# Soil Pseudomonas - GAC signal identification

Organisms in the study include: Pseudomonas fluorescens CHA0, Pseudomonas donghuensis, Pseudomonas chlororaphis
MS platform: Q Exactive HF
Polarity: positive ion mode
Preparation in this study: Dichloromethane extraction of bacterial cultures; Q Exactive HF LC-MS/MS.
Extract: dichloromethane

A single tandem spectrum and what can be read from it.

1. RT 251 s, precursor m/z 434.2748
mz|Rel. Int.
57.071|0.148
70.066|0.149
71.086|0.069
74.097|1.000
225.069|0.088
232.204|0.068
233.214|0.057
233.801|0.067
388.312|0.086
Low-mass fragments fit 74.097 C4H12N+, 71.086 C5H11+. Tentative formulas, best first: C21H40NO8+ (52% of fragment height).
